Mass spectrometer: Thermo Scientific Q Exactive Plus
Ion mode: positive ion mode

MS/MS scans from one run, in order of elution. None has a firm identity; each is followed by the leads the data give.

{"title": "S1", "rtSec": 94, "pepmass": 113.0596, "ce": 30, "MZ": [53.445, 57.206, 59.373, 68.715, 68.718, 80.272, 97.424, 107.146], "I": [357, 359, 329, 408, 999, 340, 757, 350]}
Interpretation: Best ion formula, uncertain: C6H9O2+. A better scan would help confirm this. Much of the strong signal is not assigned to this ion. The spectrum may be mixed.

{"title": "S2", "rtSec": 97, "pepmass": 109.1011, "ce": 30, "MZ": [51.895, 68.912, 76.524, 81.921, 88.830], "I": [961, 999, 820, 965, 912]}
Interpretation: Best ion formula, uncertain: C8H13+. May be an in-source fragment. Much of the strong signal is not assigned to this ion.

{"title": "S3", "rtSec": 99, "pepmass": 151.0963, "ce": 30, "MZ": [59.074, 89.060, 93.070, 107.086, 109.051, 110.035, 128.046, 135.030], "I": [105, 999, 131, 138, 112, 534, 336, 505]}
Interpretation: [M+H]+ of C6H14O4, probably Triethylene glycol, OCCOCCOCCO.

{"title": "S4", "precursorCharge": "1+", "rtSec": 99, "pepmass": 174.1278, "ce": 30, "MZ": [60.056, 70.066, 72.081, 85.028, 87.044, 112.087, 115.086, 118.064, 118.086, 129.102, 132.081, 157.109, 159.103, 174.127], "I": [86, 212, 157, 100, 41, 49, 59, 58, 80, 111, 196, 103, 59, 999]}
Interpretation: Composition C12H16N+; not identified further.

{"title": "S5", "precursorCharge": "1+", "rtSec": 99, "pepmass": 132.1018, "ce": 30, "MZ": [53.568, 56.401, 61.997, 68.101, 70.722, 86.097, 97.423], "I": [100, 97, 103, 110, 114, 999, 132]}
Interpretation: Composition C6H14NO2+; not identified further. May be an in-source fragment.
Assigned peaks: 86.097 = C5H12N+ (CH2O2 lost)

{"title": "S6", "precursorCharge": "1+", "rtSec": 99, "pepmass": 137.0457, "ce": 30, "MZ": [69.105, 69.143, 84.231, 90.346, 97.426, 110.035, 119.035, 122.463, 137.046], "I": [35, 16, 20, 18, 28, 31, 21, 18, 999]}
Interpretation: Composition C5H5N4O+; not identified further. May be an in-source fragment.

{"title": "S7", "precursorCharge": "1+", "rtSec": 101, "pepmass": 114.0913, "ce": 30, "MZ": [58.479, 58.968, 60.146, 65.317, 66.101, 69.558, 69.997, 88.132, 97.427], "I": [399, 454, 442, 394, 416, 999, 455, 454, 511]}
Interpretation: Composition C6H12NO+; not identified further. This ion alone may not settle the call. Much of the strong signal is not assigned to this ion.

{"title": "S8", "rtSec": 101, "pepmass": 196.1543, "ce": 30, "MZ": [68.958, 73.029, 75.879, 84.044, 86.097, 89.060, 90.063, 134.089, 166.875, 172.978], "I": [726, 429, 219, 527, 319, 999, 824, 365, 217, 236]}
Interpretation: Best ion formula, uncertain: C8H22NO4+.
